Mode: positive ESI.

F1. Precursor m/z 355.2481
<81.0704, 70> [C6H9+]  <93.0706, 61> [C7H9+]
<95.0858, 49> [C7H11+]  <105.0704, 125> [C8H9+]
<109.1013, 75> [C8H13+]  <119.0858, 91> [C9H11+]
<121.1016, 39>  <127.1122, 111> [C8H15O+]
<129.0698, 61> [C10H9+]  <131.0862, 89>
<133.1016, 93> [C10H13+]  <143.0860, 210>
<145.1013, 275>  <147.1170, 39>
<155.0859, 92>  <157.1014, 255>
<159.1172, 110> [C12H15+ (loss of C8H20O5)]  <161.0962, 142>
<167.0859, 37>  <169.1010, 142>
<171.1173, 89>  <173.0967, 63> [C12H13O+ (loss of C8H22O4)]
<182.1094, 100> [C14H14+•]  <185.1328, 67>
<187.1487, 42> [C14H19+ (loss of C6H16O5)]  <195.1169, 47>
<197.1334, 328>  <199.1483, 96>
<209.1315, 50>  <215.1432, 211>
<217.1590, 34>  <229.1581, 32>
<265.1953, 44> [C20H25+ (loss of H10O5)]  <283.2064, 354> [C20H27O+ (loss of H8O4)]
<301.2165, 999> [C20H29O2+ (loss of 3 H2O)]  <319.2270, 231> [C20H31O3+ (loss of 2 H2O)]
Call: C20H35O5+; most likely C20H34O5 as [M+H]+. No structure assigned. (p = 0.77). It comes off at 398 s.

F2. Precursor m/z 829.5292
<107.0860, 11>  <109.1013, 17>
<123.1173, 11>  <127.1122, 65> [C8H15O+]
<139.1120, 21>  <143.1068, 27>
<145.1014, 45>  <157.1017, 34>
<159.1169, 15>  <161.0962, 32>
<171.1170, 11>  <173.0965, 14>
<175.1120, 17>  <185.1330, 13>
<187.1483, 11>  <197.1328, 71>
<199.1483, 29>  <209.1329, 17>
<211.1479, 19>  <215.1437, 36>
<217.1589, 13>  <227.1435, 19>
<243.1752, 13>  <255.2115, 18>
<265.1954, 36>  <273.2216, 19>
<283.2059, 296> [C20H27O+]  <299.2012, 12>
<301.2163, 999> [C20H29O2+]  <302.2199, 209>
<319.2270, 471> [C20H31O3+]  <337.2376, 47> [C20H33O4+]
<353.2327, 11>  <355.2479, 634> [C20H35O5+]
<356.2517, 125>  <415.2693, 53> [C22H39O7+]
Call: Tentative composition C44H77O14+. (p = 0.53). It comes off at 402 s.

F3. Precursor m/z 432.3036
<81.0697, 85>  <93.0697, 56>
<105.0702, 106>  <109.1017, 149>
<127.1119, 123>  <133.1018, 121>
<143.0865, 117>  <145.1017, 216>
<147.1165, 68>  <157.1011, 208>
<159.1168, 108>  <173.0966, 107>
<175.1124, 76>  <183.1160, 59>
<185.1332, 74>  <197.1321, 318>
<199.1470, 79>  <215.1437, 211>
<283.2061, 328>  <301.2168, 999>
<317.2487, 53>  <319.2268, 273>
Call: Small ions: 159.1168 C12H15+, 147.1165 C11H15+, 127.1119 C8H15O+, 109.1017 C8H13+, 105.0702 C8H9+, 93.0697 C7H9+, 81.0697 C6H9+. It comes off at 434 s.

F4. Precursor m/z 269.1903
<95.0860, 65> [C7H11+ (loss of C12H14O)]  <113.0969, 53>
<142.0774, 175> [C11H10+•]  <155.0862, 97>
<157.1014, 392>  <169.1009, 185>
<181.1028, 63>  <183.1178, 96>
<195.1161, 82>  <211.1481, 129> [C16H19+ (loss of C3H6O)]
<269.1899, 999> [C19H25O+ (precursor)]
Call: Tentative composition C19H25O+. (p = 0.71). It comes off at 452 s.
Chance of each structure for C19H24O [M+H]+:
- 0.31 CC12CCC3C(=CC=C4C=CCCC43C)C1CCC2=O
- 0.08 Cc1ccc2c(c1)C1CCC3(C)C(=O)CCC3C1CC2
- 0.61 other

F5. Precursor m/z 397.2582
<81.0697, 127> [C6H9+]  <95.0857, 124> [C7H11+]
<105.0702, 243> [C8H9+]  <107.0858, 201> [C8H11+]
<109.1011, 369> [C8H13+]  <119.0852, 199> [C9H11+]
<121.1013, 140> [C9H13+]  <127.1116, 312> [C8H15O+]
<131.0854, 210>  <143.0853, 334>
<145.1007, 343>  <147.1169, 121> [C11H15+]
<155.0854, 182>  <157.1009, 466>
<161.0959, 311>  <169.1008, 229>
<171.1167, 216>  <173.1322, 189> [C13H17+]
<175.1112, 145> [C12H15O+]  <183.1165, 262>
<187.1117, 135> [C13H15O+]  <195.1156, 158>
<197.1324, 384>  <201.1275, 158> [C14H17O+ (loss of C8H20O5)]
<209.1321, 186> [C16H17+ (loss of C6H20O6)]  <211.1478, 197> [C16H19+ (loss of C6H18O6)]
<215.1426, 388> [C15H19O+ (loss of C7H18O5)]  <227.1426, 144>
<229.1581, 128>  <283.2050, 702> [C20H27O+ (loss of C2H10O5)]
<299.2004, 157> [C20H27O2+ (loss of C2H10O4)]  <301.2161, 837> [C20H29O2+ (loss of C2H8O4)]
<317.2118, 160> [C20H29O3+ (loss of C2H8O3)]  <319.2266, 143> [C20H31O3+ (loss of C2H6O3)]
<343.2264, 400> [C22H31O3+ (loss of 3 H2O)]  <361.2369, 999> [C22H33O4+ (loss of 2 H2O)]
Call: C22H37O6+; most likely C22H36O6 as [M+H]+. No structure assigned. (p = 0.75). It comes off at 460 s.

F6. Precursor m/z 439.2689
<81.0704, 134> [C6H9+]  <93.0701, 96> [C7H9+]
<95.0860, 90> [C7H11+]  <105.0701, 150> [C8H9+]
<107.0859, 125> [C8H11+]  <109.1016, 390> [C8H13+]
<119.0857, 155> [C9H11+]  <121.1017, 92> [C9H13+]
<127.1119, 89> [C8H15O+]  <131.0858, 168>
<133.1017, 135> [C10H13+]  <143.0859, 191>
<145.1013, 196>  <147.1169, 96> [C11H15+]
<155.0858, 99>  <157.1018, 242>
<159.1172, 155> [C12H15+]  <161.0965, 137>
<169.1015, 114>  <171.1175, 163>
<173.0967, 101>  <175.1123, 79> [C12H15O+]
<183.1167, 117>  <185.1327, 95>
<197.1326, 220>  <199.1486, 94> [C15H19+]
<201.1283, 91>  <209.1330, 97> [C16H17+]
<215.1439, 167>  <227.1432, 98> [C16H19O+]
<245.1546, 82>  <265.1954, 168>
<283.2060, 713>  <301.2168, 999> [C20H29O2+ (loss of C4H10O5)]
<319.2272, 178> [C20H31O3+ (loss of C4H8O4)]  <439.2694, 135> [C24H39O7+ (precursor)]
Call: Tentative composition C24H39O7+. (p = 0.76). It comes off at 461 s.
Chance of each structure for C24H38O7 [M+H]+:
- 0.05 klymollin Q | cladieunicellin N, C=C1C(O)CC(C(C)C)C2C1C1CC(C)(O)C(OC(C)=O)CCC(C)(OC(C)=O)C2O1
- 0.03 krempfielin M, C=C1C(OC(C)=O)CC(C(C)C)C2C1C1CC(C)(O)C(O)CCC(C)(OC(C)=O)C2O1
- 0.03 klysimplexin E, C=C1CC2OC(C3C(C(C)C)C(O)CC(C)(OC(C)=O)C23)C(C)(OC(C)=O)CCC1O
- 0.03 CC(=O)OC1(C)CCC2OC1C1C(C(C)C)CCC(C)(OC(C)=O)C1C(=O)CC2(C)O
- 0.86 other

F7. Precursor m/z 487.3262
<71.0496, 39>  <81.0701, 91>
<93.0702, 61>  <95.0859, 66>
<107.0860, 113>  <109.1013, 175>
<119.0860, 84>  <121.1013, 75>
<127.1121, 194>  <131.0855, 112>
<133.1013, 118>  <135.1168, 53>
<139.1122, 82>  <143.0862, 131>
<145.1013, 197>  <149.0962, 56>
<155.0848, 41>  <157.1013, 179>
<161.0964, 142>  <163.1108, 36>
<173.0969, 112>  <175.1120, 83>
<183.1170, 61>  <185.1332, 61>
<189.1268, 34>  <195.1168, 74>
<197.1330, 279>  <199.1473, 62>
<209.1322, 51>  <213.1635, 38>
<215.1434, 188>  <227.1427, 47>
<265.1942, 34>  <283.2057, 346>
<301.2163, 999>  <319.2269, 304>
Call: Small ions: 149.0962 C10H13O+, 139.1122 C9H15O+, 135.1168 C10H15+, 133.1013 C10H13+, 127.1121 C8H15O+, 121.1013 C9H13+, 119.0860 C9H11+, 109.1013 C8H13+, 107.0860 C8H11+, 95.0859 C7H11+, 93.0702 C7H9+, 81.0701 C6H9+. It comes off at 464 s.

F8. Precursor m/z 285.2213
<81.0701, 108> [C6H9+]  <105.0698, 167> [C8H9+ (loss of C12H20O)]
<109.1015, 101> [C8H13+ (loss of C12H16O)]  <119.0858, 162> [C9H11+ (loss of C11H18O)]
<121.1019, 87> [C9H13+ (loss of C11H16O)]  <123.1166, 80> [C9H15+ (loss of C11H14O)]
<129.0702, 109> [C10H9+ (loss of C10H20O)]  <131.0859, 119>
<143.0857, 237>  <145.1010, 213>
<147.1172, 67> [C11H15+ (loss of C9H14O)]  <155.0859, 98>
<157.1011, 343>  <159.1169, 163> [C12H15+ (loss of C8H14O)]
<169.1013, 160>  <171.1173, 115>
<183.1174, 145>  <185.1329, 112>
<195.1168, 51>  <197.1329, 206>
<199.1476, 121> [C15H19+ (loss of C5H10O)]  <201.1282, 65>
<209.1329, 119>  <213.1636, 77> [C16H21+ (loss of C4H8O)]
<227.1429, 144> [C16H19O+ (loss of C4H10)]  <265.1950, 32>
<267.2108, 186> [C20H27+ (loss of H2O)]  <283.2057, 369>
<285.2214, 999> [C20H29O+ (precursor)]
Call: Composition C20H29O+; not identified further. (p = 1.00). It comes off at 472 s.

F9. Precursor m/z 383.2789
<81.0705, 98> [C6H9+]  <93.0701, 98> [C7H9+]
<95.0860, 102> [C7H11+]  <105.0701, 182> [C8H9+]
<107.0858, 140> [C8H11+]  <109.1020, 120>
<119.0858, 152> [C9H11+]  <121.1018, 101> [C9H13+]
<127.1121, 167> [C8H15O+]  <129.0695, 57> [C10H9+]
<133.1020, 174>  <139.1121, 190> [C9H15O+]
<143.0858, 311>  <145.1017, 309>
<147.1167, 85> [C11H15+]  <155.0854, 104>
<157.1015, 330>  <161.0965, 232>
<167.0845, 41> [C13H11+]  <169.1008, 141>
<171.1171, 141>  <173.0965, 129> [C12H13O+]
<175.1122, 93> [C12H15O+]  <182.1092, 117> [C14H14+•]
<185.1322, 86>  <187.1487, 86> [C14H19+ (loss of C8H20O5)]
<195.1169, 70>  <197.1330, 464>
<199.1481, 110> [C15H19+ (loss of C7H20O5)]  <201.1287, 53>
<211.1495, 82>  <215.1438, 238>
<227.1439, 66>  <283.2062, 394> [C20H27O+ (loss of C2H12O4)]
<301.2166, 999> [C20H29O2+ (loss of C2H10O3)]  <319.2267, 334> [C20H31O3+ (loss of C2H8O2)]
Call: C22H39O5+; most likely C22H38O5 as [M+H]+. No structure assigned. (p = 0.82). It comes off at 475 s.

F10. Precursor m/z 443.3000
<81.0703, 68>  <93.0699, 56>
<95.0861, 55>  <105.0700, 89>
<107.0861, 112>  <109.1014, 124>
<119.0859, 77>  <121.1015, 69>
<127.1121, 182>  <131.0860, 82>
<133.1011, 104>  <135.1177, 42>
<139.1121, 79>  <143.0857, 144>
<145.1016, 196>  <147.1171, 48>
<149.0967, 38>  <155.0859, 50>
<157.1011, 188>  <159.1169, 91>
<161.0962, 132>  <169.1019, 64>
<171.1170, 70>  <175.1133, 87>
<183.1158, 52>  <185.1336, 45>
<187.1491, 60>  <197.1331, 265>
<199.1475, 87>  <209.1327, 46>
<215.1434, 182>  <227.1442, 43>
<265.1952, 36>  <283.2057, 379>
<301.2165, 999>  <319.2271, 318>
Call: Tentative composition C24H43O7+. Some main peaks are unassigned, so the spectrum may be mixed. It comes off at 477 s.

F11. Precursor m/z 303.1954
<81.0703, 211> [C6H9+]  <91.0544, 186> [C7H7+]
<95.0863, 156> [C7H11+]  <105.0702, 396> [C8H9+ (loss of C11H18O3)]
<107.0855, 201> [C8H11+ (loss of C11H16O3)]  <119.0860, 322> [C9H11+ (loss of C10H16O3)]
<121.1014, 139> [C9H13+ (loss of C10H14O3)]  <129.0696, 179> [C10H9+ (loss of C9H18O3)]
<131.0858, 306>  <133.1015, 215> [C10H13+ (loss of C9H14O3)]
<143.0860, 426>  <145.1012, 470>
<147.0804, 131> [C10H11O+ (loss of C9H16O2)]  <155.0855, 175>
<157.1013, 472>  <159.1167, 209> [C12H15+ (loss of C7H12O3)]
<161.0964, 257>  <169.1013, 198>
<171.1177, 207>  <173.0963, 288> [C12H13O+ (loss of C7H14O2)]
<175.1120, 124> [C12H15O+ (loss of C7H12O2)]  <182.1084, 139> [C14H14+•]
<183.1166, 198>  <185.1332, 213>
<197.1328, 223>  <199.1479, 255> [C15H19+ (loss of C4H8O3)]
<201.1275, 314> [C14H17O+ (loss of C5H10O2)]  <203.1436, 171> [C14H19O+ (loss of C5H8O2)]
<209.1324, 185> [C16H17+ (loss of C3H10O3)]  <215.1433, 473> [C15H19O+ (loss of C4H8O2)]
<227.1432, 704> [C16H19O+ (loss of C3H8O2)]  <245.1539, 333> [C16H21O2+ (loss of C3H6O)]
<283.2058, 120>  <285.1848, 373> [C19H25O2+ (loss of H2O)]
<301.2165, 905>  <303.1958, 999> [C19H27O3+ (precursor)]
Call: Composition C19H27O3+; not identified further. (p = 1.00). It comes off at 480 s.

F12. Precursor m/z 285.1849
<81.0703, 92> [C6H9+]  <93.0704, 133> [C7H9+ (loss of C12H16O2)]
<105.0700, 148> [C8H9+ (loss of C11H16O2)]  <111.0808, 89> [C7H11O+ (loss of C12H14O)]
<119.0858, 103> [C9H11+ (loss of C10H14O2)]  <129.0702, 176> [C10H9+ (loss of C9H16O2)]
<131.0858, 146>  <141.0704, 90> [C11H9+ (loss of C8H16O2)]
<143.0862, 412>  <145.1013, 241>
<147.0810, 42> [C10H11O+ (loss of C9H14O)]  <153.0696, 43> [C12H9+ (loss of C7H16O2)]
<155.0862, 165>  <157.1014, 500>
<159.0812, 78>  <169.1016, 211>
<173.0974, 109>  <179.0867, 147>
<181.1013, 105> [C14H13+ (loss of C5H12O2)]  <183.1172, 311>
<185.1332, 407>  <194.1093, 150> [C15H14+•]
<197.1323, 255>  <199.1485, 155> [C15H19+ (loss of C4H6O2)]
<209.1322, 344> [C16H17+ (loss of C3H8O2)]  <227.1437, 701> [C16H19O+ (loss of C3H6O)]
<267.1749, 106> [C19H23O+ (loss of H2O)]  <283.2060, 553>
<285.1854, 999> [C19H25O2+ (precursor)]
Call: Tentative composition C19H25O2+. (p = 0.80). It comes off at 481 s.

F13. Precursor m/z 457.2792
<81.0702, 76> [C6H9+]  <93.0704, 41> [C7H9+]
<95.0855, 48> [C7H11+]  <105.0700, 68> [C8H9+]
<107.0855, 101> [C8H11+]  <109.1013, 112> [C8H13+]
<119.0857, 62> [C9H11+]  <121.1013, 70> [C9H13+]
<123.1171, 41> [C9H15+]  <127.1120, 146> [C8H15O+]
<131.0854, 63>  <133.1013, 98> [C10H13+]
<139.1117, 163> [C9H15O+]  <143.0855, 112>
<145.1012, 136>  <147.1173, 41> [C11H15+]
<157.1013, 151>  <159.1169, 61> [C12H15+]
<161.0963, 118>  <169.1009, 49>
<171.1168, 56>  <173.0959, 56> [C12H13O+]
<175.1118, 69> [C12H15O+]  <183.1163, 41>
<185.1325, 56>  <187.1481, 44> [C14H19+]
<197.1326, 251>  <199.1485, 53> [C15H19+]
<209.1328, 35>  <211.1482, 39>
<215.1431, 165> [C15H19O+]  <227.1428, 33>
<265.1949, 38>  <283.2055, 382>
<301.2159, 999>  <319.2263, 271> [C20H31O3+ (loss of C4H10O5)]
Call: C24H41O8+; most likely C24H40O8 as [M+H]+. No structure assigned. (p = 0.77). It comes off at 489 s.

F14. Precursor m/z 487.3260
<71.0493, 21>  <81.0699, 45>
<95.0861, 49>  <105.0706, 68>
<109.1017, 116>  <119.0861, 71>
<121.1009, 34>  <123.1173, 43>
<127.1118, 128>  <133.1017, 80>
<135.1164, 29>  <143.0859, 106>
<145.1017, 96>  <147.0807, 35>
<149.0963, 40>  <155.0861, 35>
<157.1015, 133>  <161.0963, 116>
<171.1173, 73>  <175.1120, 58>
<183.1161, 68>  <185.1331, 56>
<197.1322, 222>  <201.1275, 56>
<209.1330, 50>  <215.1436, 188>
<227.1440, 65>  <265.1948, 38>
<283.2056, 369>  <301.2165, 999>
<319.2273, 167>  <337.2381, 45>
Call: Small ions: 133.1017 C10H13+, 127.1118 C8H15O+, 119.0861 C9H11+, 109.1017 C8H13+. It comes off at 498 s.

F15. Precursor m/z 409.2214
<81.0697, 178> [C6H9+]  <93.0702, 270> [C7H9+]
<95.0861, 135> [C7H11+]  <105.0701, 241> [C8H9+]
<107.0857, 224> [C8H11+]  <109.1015, 999> [C8H13+]
<119.0862, 207> [C9H11+]  <121.1014, 124> [C9H13+]
<123.0807, 172> [C8H11O+]  <127.1123, 201> [C8H15O+]
<131.0858, 215>  <133.1021, 154>
<143.0866, 171>  <145.1017, 303>
<149.0969, 105>  <155.0863, 126>
<157.1013, 295>  <159.1172, 162> [C12H15+]
<161.0960, 130>  <169.1015, 175>
<171.1168, 154>  <173.0966, 255> [C12H13O+]
<175.1116, 145> [C12H15O+]  <183.1168, 191>
<185.1324, 152>  <187.1114, 170> [C13H15O+]
<195.1171, 114>  <199.1121, 187> [C14H15O+]
<201.1281, 112>  <211.1117, 107> [C15H15O+ (loss of C7H18O6)]
<213.1277, 122> [C15H17O+ (loss of C7H16O6)]  <267.1745, 114> [C19H23O+ (loss of C3H10O6)]
<295.1693, 104> [C20H23O2+ (loss of C2H10O5)]  <313.1796, 175> [C20H25O3+ (loss of C2H8O4)]
<315.1935, 102> [C20H27O3+ (loss of C2H6O4)]  <331.1900, 192> [C20H27O4+ (loss of C2H6O3)]
Call: C22H33O7+; most likely C22H32O7 as [M+H]+. No structure assigned. (p = 0.76). It comes off at 520 s.

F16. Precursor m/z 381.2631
<81.0701, 42> [C6H9+]  <93.0700, 33>
<95.0855, 31>  <105.0704, 66> [C8H9+]
<107.0858, 46> [C8H11+]  <109.1013, 62> [C8H13+]
<119.0854, 70> [C9H11+]  <121.1014, 37>
<127.1118, 95> [C8H15O+]  <129.0698, 30>
<131.0856, 63>  <133.1010, 82> [C10H13+]
<143.0856, 154>  <145.1014, 117>
<147.1167, 26>  <155.0852, 62>
<157.1015, 180>  <159.1167, 60> [C12H15+]
<161.0966, 107>  <169.1012, 87>
<171.1168, 60>  <173.0959, 56> [C12H13O+]
<175.1117, 49> [C12H15O+]  <182.1090, 77>
<185.1328, 36>  <187.1480, 31>
<195.1166, 31>  <197.1327, 319>
<199.1478, 29>  <209.1330, 37>
<211.1481, 34>  <215.1432, 281>
<265.1958, 29>  <283.2055, 415> [C20H27O+ (loss of C2H10O4)]
<301.2162, 999> [C20H29O2+ (loss of C2H8O3)]  <319.2269, 66> [C20H31O3+ (loss of C2H6O2)]
Call: Tentative composition C22H37O5+. (p = 0.88). It comes off at 524 s.

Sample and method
Instrument: impact II
Preparation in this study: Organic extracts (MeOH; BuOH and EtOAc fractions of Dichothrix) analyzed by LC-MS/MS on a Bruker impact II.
Sample: material: dictyol B acetate; run type: standard
Data set: Sea Urchin Feeding studies
